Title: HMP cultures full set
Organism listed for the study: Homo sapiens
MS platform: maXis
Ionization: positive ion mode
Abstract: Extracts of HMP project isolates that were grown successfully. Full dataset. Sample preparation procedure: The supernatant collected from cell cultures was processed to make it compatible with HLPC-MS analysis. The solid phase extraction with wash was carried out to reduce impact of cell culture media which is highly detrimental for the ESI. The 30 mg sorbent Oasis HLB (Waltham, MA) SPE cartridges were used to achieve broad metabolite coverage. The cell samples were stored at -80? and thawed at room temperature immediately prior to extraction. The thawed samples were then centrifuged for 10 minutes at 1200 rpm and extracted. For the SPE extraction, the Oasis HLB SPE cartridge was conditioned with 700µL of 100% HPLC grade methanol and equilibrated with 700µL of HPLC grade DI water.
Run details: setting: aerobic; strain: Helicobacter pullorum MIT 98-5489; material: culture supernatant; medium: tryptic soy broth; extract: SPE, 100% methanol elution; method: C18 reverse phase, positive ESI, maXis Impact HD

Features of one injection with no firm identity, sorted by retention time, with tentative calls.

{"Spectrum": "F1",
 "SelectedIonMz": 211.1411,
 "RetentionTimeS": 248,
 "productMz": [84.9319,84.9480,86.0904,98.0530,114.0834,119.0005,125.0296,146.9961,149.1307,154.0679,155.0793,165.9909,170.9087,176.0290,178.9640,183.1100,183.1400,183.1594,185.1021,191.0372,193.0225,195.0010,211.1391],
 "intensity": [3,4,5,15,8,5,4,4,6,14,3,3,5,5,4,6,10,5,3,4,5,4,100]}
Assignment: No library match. Formula: undetermined. Losses from the precursor: C2H4 to 183.1100, C4H8 to 155.0793.

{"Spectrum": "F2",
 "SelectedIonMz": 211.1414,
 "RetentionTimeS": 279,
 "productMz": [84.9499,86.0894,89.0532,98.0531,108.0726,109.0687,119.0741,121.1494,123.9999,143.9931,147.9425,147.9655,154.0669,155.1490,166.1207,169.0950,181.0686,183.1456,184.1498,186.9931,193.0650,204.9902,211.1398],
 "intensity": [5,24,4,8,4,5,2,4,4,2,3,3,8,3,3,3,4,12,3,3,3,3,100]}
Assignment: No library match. Formula: undetermined. Losses from the precursor: CO to 183.1456, C3H6 to 169.0950, CH3NO to 166.1207.

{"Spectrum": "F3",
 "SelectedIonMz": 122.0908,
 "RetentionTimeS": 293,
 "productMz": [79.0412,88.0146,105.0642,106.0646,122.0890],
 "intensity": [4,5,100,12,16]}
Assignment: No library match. Formula: undetermined. Losses from the precursor: NH3 to 105.0642.

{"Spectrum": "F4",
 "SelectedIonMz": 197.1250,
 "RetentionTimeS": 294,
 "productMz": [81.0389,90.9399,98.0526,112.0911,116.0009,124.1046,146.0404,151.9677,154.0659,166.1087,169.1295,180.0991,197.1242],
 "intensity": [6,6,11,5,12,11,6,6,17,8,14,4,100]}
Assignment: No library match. Formula: undetermined. Losses from the precursor: NH3 to 180.0991, CO to 169.1295.

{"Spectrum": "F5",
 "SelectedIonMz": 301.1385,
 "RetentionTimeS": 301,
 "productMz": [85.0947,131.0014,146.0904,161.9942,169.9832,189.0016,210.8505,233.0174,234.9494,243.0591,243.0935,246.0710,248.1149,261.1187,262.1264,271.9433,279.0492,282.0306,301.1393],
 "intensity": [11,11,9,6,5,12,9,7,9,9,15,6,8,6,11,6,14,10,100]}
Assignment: Tentative composition C16H22NaO4+. This scan alone may not settle the call.

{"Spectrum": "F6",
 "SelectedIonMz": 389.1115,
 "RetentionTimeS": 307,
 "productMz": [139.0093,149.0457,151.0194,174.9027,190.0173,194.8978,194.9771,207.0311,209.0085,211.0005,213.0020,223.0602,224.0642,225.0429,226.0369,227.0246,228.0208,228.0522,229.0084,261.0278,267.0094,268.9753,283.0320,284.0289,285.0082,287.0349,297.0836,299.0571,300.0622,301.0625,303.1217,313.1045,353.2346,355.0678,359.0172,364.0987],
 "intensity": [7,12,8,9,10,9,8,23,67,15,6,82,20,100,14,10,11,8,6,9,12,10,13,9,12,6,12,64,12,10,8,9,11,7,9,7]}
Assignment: Tentative composition C20H16F3N2O3+. This scan alone may not settle the call. (p = 0.83).
Peak assignments: 149.0457 C8H7NO2+•; 223.0602 C12H8F3N+•; 225.0429 C13H7NO3+•; 261.0278 C13H4F3N2O+; 355.0678 C19H10F3N2O2+

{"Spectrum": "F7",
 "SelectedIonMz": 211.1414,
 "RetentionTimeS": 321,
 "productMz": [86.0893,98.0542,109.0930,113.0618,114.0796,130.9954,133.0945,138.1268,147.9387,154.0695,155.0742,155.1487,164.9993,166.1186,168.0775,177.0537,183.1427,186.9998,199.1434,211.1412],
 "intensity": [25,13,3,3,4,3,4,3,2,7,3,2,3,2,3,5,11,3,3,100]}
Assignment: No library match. Formula: undetermined. Losses from the precursor: C6H6 to 133.0945.

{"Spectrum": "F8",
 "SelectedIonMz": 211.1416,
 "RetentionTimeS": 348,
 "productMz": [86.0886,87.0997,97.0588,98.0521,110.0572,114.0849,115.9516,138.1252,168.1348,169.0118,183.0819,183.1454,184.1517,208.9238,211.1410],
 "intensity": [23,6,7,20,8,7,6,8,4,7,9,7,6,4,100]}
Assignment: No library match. Formula: undetermined. Losses from the precursor: CO to 183.1454, HNCO to 168.1348.
